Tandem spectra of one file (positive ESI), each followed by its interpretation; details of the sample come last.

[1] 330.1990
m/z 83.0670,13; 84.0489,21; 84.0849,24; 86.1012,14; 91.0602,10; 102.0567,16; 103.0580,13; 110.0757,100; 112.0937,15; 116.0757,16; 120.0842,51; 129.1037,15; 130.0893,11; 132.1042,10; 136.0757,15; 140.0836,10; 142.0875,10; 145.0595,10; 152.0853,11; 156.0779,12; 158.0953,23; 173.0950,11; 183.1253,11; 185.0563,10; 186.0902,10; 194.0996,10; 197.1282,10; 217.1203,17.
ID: Tentative composition C15H28N3O5+. This scan alone may not settle the call. Some main peaks are unassigned, so the spectrum may be mixed. tR 149 s.

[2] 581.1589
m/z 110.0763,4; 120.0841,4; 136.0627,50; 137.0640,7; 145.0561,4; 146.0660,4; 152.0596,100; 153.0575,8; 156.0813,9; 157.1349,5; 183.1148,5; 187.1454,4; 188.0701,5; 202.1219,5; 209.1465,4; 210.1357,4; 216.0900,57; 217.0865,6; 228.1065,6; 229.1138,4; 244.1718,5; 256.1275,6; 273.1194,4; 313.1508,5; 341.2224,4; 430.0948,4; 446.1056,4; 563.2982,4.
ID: Tentative composition C20H26N10O9P+. tR 139 s.
Chance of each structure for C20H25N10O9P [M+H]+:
- Nc1nc2c(ncn2C2CC(O)C(COP(=O)(O)OC3CC(n4cnc5c(N)ncnc54)OC3CO)O2)c(=O)[nH]1: 25%
- Nc1nc2c(ncn2C2CC(OP(=O)(O)OCC3OC(n4cnc5c(N)ncnc54)CC3O)C(CO)O2)c(=O)[nH]1: 13%
- Nc1ncc2ncn(C3CC(OP(=O)(O)OCC4OC(n5cnc6c(=O)[nH]c(N)nc65)CC4O)C(CO)O3)c2n1: 8%
- Nc1nc2c(ncn2C2OC(CO)CC2OP(=O)(O)OCC2OC(n3cnc4c(N)ncnc43)CC2O)c(=O)[nH]1: 3%
- Nc1nc2c(ncn2C2OC(COP(=O)(O)OC3CC(n4cnc5c(N)ncnc54)OC3CO)CC2O)c(=O)[nH]1: 3%
- not listed: 48%
Peak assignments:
- 156.0813: C11H10N+

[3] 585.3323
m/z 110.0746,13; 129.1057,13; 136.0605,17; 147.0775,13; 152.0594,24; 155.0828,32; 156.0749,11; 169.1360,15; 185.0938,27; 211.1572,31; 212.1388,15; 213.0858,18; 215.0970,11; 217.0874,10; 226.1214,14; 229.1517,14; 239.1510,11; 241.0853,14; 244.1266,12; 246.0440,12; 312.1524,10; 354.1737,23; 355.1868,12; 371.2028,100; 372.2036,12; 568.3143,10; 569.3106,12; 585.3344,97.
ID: Likely formula C25H44N8O8 ([M+H]+, ion C25H45N8O8+). Class: Polypeptides. This scan alone may not settle the call. tR 160 s.
Chance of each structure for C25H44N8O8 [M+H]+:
- CC(C)C(NC(=O)C1CCCN1C(=O)C(CC(=O)O)NC(=O)C(NC(=O)C(N)CCCNC(=N)N)C(C)C)C(=O)O (in silico): 15%
- not listed: 85%
Peak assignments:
- 585.3344: C25H45N8O8+ precursor
- 371.2028: C15H27N6O5+
- 355.1868: C17H27N2O6+
- 354.1737: C10H24N7O7+
- 312.1524: C9H22N5O7+
- 244.1266: C5H18N5O6+
- 241.0853: C15H13O3+
- 239.1510: C11H19N4O2+
- 213.0858: C7H11N5O3+•
- 212.1388: C10H18N3O2+
- 147.0775: C5H11N2O3+
- 136.0605: C4H10NO4+

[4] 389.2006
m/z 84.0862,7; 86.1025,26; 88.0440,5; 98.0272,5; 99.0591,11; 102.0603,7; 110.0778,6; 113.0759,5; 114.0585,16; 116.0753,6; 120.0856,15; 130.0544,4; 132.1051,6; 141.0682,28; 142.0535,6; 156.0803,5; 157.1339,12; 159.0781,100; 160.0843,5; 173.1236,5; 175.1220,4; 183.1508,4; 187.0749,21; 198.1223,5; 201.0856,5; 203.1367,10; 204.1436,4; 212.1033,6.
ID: Composition C16H29N4O7+; not identified further. This scan alone may not settle the call. tR 125 s.

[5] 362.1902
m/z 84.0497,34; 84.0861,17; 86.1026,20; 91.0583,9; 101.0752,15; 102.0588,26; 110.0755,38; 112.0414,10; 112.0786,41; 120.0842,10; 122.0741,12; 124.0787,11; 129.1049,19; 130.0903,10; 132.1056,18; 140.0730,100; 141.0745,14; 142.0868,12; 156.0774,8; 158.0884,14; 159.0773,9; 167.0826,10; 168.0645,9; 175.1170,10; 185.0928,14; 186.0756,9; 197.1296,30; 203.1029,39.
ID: Composition C15H28N3O7+; not identified further. This scan alone may not settle the call. Some main peaks are unassigned, so the spectrum may be mixed. tR 153 s.

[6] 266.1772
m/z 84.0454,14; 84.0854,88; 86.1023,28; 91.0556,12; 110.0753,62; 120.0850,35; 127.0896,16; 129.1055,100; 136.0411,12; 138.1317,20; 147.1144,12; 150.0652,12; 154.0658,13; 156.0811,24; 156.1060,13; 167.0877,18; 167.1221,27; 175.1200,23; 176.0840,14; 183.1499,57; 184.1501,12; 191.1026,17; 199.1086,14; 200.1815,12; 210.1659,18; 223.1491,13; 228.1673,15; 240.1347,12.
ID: No annotation. tR 145 s.

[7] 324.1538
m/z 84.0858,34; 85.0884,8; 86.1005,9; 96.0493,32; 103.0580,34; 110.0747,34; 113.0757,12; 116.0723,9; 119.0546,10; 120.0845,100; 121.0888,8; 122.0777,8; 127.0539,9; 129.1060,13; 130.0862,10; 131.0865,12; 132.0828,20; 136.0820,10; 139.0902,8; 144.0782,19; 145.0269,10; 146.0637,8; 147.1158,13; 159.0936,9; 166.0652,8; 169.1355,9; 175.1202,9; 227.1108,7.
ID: Composition C15H22N3O5+; not identified further. This scan alone may not settle the call. Some main peaks are unassigned, so the spectrum may be mixed. tR 152 s.

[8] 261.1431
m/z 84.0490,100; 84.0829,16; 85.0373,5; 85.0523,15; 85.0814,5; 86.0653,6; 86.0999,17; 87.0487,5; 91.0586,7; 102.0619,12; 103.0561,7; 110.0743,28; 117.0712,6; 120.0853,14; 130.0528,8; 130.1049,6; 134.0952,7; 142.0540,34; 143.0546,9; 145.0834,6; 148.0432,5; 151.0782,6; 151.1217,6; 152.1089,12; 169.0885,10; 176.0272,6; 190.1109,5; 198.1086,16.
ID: Tentative composition C11H21N2O5+. Some main peaks are unassigned, so the spectrum may be mixed. tR 141 s.

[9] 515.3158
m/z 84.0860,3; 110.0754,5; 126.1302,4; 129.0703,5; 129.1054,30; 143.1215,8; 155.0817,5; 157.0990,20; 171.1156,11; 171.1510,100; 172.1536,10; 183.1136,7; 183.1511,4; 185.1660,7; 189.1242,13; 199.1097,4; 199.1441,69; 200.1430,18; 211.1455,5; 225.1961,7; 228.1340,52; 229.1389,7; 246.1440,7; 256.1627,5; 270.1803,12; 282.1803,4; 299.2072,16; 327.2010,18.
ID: Likely formula C23H42N6O7 ([M+H]+, ion C23H43N6O7+). tR 170 s.
Chance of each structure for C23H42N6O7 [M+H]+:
- CC(NC(=O)C(NC(=O)CNC(=O)C(C)NC(=O)C(NC(=O)C(N)C(C)C)C(C)C)C(C)C)C(=O)O (in silico): 17%
- not listed: 83%
Peak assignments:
- 299.2072: C14H27N4O3+
- 256.1627: C7H22N5O5+
- 228.1340: C10H18N3O3+
- 225.1961: C13H25N2O+
- 211.1455: C11H19N2O2+
- 200.1430: C14H18N+
- 199.1441: C10H19N2O2+
- 189.1242: C8H17N2O3+
- 185.1660: C10H21N2O+
- 183.1136: C9H15N2O2+
- 155.0817: C7H11N2O2+
- 129.0703: C10H9+

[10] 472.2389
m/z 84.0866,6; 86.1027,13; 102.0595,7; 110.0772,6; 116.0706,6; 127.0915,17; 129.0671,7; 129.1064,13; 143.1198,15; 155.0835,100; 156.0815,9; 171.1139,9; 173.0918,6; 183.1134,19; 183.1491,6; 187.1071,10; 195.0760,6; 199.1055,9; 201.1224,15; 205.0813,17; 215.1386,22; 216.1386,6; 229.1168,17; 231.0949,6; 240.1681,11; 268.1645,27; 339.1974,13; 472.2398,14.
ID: By mass alone: 173.0918 C7H13N2O3+, 156.0815 C11H10N+, 116.0706 C5H10NO2+. tR 156 s.

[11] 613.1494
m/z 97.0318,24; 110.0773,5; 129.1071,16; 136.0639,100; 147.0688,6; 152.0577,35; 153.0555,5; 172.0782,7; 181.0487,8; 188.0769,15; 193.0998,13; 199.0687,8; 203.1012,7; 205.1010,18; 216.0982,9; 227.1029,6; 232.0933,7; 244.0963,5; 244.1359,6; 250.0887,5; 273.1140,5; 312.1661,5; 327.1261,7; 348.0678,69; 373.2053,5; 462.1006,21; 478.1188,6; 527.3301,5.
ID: [M+H]+ of C20H25N10O11P; a weak lead is Nc1nc2c(ncn2C2OC(CO)C(O)C2OP(=O)(O)OCC2OC(n3cnc4c(N)ncnc43)C(O)C2O)c(=O)[nH]1 or something close to it. Class: Purine nucleotides. tR 137 s.
Chance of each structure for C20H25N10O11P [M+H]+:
- Nc1nc2c(ncn2C2OC(COP(=O)(O)OC3C(CO)OC(n4cnc5c(N)ncnc54)C3O)C(O)C2O)c(=O)[nH]1: 21%
- Nc1nc2c(ncn2C2OC(CO)C(OP(=O)(O)OCC3OC(n4cnc5c(N)ncnc54)C(O)C3O)C2O)c(=O)[nH]1: 18%
- Nc1nc2c(ncn2C2OC(CO)C(O)C2OP(=O)(O)OCC2OC(n3cnc4c(N)ncnc43)C(O)C2O)c(=O)[nH]1: 15%
- COC1OC(n2cnc3c(=O)[nH]c(N)nc32)C(O)C1OP(=O)(O)OCC1OC(n2cnc3c(N)ncnc32)C(O)C1O: 3%
- not listed: 43%
Peak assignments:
- 193.0998: C8H18O3P+
- 153.0555: C8H9O3+

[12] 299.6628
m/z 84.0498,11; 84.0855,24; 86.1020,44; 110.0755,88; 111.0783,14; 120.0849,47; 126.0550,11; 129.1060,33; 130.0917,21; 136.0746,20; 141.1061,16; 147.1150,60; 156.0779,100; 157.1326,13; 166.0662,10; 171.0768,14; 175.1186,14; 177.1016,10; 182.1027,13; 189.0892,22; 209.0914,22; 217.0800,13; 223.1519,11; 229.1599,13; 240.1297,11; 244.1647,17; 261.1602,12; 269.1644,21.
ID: Unassigned. tR 160 s.

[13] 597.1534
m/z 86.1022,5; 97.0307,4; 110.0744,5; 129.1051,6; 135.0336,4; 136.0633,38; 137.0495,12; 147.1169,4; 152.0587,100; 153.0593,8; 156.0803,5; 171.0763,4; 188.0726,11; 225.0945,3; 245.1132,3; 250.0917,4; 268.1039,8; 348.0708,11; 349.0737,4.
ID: [M+H]+ of C20H25N10O10P; a weak lead is Nc1nc2c(ncn2C2OC(CO)C(O)C2P(=O)(O)OCC2OC(n3cnc4c(N)ncnc43)C(O)C2O)c(=O)[nH]1 or something close to it. Class: Purine nucleotides. tR 142 s.
Chance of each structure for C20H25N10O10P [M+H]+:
- Nc1ncc2ncn(C3OC(COP(=O)(O)C4C(O)C(CO)OC4n4cnc5c(=O)[nH]c(N)nc54)C(O)C3O)c2n1: 10%
- Nc1nc2c(ncn2C2OC(CO)C(O)C2P(=O)(O)OCC2OC(n3cnc4c(N)ncnc43)C(O)C2O)c(=O)[nH]1: 7%
- Nc1nc2c(ncn2C2CC(O)C(COP(=O)(O)OC3CC(n4cnc5c(=O)[nH]c(N)nc54)OC3CO)O2)c(=O)[nH]1: 5%
- CC1OC(n2cnc3c(N)ncnc32)C(O)C1OP(=O)(O)OCC1OC(n2cnc3c(=O)[nH]c(N)nc32)C(O)C1O: 5%
- not listed: 73%
Peak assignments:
- 156.0803: C11H10N+
- 147.1169: C11H15+

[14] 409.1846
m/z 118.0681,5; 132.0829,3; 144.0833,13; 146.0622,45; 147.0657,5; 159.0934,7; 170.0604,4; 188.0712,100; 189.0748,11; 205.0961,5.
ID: Likely formula C22H24N4O4 ([M+H]+, ion C22H25N4O4+). This scan alone may not settle the call. tR 132 s.
Peak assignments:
- 188.0712: C11H10NO2+
- 170.0604: C11H8NO+

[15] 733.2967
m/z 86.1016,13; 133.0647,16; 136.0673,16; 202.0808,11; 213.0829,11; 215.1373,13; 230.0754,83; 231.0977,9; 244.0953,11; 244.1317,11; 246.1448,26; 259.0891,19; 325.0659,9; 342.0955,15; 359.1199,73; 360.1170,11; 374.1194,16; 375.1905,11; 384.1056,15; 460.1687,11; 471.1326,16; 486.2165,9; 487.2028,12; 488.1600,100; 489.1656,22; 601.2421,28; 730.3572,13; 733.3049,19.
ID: Tentative composition C28H45N8O15+. tR 147 s.
Peak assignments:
- 733.3049: C28H45N8O15+ precursor
- 601.2421: C19H37N8O14+
- 342.0955: C14H12N7O4+
- 246.1448: C10H20N3O4+
- 244.1317: C11H14N7+
- 244.0953: C10H10N7O+
- 231.0977: C9H15N2O5+
- 213.0829: C4H13N4O6+
- 133.0647: C9H9O+

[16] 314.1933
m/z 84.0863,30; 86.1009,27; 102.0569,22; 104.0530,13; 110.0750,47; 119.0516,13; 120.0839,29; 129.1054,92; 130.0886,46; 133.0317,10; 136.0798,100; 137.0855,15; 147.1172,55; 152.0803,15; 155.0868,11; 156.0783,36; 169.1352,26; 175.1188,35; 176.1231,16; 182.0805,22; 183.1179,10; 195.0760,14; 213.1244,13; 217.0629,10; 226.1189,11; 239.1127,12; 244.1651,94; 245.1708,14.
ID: By mass alone: 147.1172 C11H15+. tR 146 s.

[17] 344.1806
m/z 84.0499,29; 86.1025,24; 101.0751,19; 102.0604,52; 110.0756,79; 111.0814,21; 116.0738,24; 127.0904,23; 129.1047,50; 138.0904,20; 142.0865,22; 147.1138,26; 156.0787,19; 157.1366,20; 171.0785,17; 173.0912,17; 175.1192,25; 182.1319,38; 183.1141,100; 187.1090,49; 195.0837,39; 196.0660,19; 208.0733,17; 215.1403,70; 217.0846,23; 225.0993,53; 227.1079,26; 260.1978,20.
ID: Losses from the precursor: C5H7NO3 to 215.1403. By mass alone: 142.0865 C7H12NO2+. tR 127 s.

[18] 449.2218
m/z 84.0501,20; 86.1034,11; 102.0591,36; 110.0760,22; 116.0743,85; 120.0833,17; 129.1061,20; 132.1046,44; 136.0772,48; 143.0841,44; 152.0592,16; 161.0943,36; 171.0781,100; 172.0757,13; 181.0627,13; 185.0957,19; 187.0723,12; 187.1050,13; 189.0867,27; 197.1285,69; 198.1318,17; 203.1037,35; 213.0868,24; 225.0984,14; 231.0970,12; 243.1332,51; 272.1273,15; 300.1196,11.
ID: Unknown. tR 159 s.

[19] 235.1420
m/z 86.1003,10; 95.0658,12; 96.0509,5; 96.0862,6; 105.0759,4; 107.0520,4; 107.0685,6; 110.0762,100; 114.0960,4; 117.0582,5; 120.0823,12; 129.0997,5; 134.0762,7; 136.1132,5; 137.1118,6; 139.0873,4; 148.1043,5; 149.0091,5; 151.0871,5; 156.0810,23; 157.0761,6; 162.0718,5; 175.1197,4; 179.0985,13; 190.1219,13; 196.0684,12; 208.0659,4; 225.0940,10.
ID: Losses from the precursor: CH3NO to 190.1219. tR 132 s.

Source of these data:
Species: Mus musculus
Acquired on: maXis 4G
Preparation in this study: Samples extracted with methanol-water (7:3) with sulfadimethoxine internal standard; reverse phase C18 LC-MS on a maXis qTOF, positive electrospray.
Extract: methanol-water (7:3)
Treatment: taurocholic acid gavage
Material: ileum
Title: Bile acids gavage experiment
